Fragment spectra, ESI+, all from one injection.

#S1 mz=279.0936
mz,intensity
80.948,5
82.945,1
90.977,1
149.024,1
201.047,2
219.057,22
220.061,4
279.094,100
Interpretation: Ion formula probably C18H16OP+. Elutes at 250 s.

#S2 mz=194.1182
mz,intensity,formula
58.066,17,C3H8N+
81.070,2,C6H9+
85.946,3,
89.060,10,
91.889,2,
93.070,4,C7H9+
95.086,2,C7H11+ (loss of C4H5NO2)
107.086,5,C8H11+ (loss of C3H5NO2)
109.921,2,
113.947,2,
113.964,3,
121.985,3,
123.081,3,C8H11O+ (loss of C3H5NO)
125.964,4,
126.972,5,
130.017,6,
131.952,5,
135.044,49,C8H7O2+ (loss of C3H9N)
135.080,5,C9H11O+ (loss of C2H5NO)
135.117,15,C10H15+ (loss of CHNO2)
136.048,5,
138.067,3,
149.060,6,C9H9O2+ (loss of C2H7N)
149.962,9,
170.973,3,
172.978,8,
173.935,3,
194.118,100,C11H16NO2+ precursor
Interpretation: Ion formula probably C11H16NO2+. (p = 0.66). Elutes at 251 s.
Possible structures for C11H16NO2 [M]+ (probability): (3-carboxyphenyl)methyl-trimethylazanium, C[N+](C)(C)Cc1cccc(C(=O)O)c1 0.47; (4-carboxyphenyl)methyl-trimethylazanium, C[N+](C)(C)Cc1ccc(C(=O)O)cc1 0.05; something else 0.48

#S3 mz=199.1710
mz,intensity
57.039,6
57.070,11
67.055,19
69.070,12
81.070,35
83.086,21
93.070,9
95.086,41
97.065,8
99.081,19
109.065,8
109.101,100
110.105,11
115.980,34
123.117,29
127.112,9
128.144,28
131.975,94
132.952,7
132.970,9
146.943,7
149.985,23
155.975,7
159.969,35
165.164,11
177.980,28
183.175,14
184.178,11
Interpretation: Ion formula probably C12H23O2+. Elutes at 252 s.
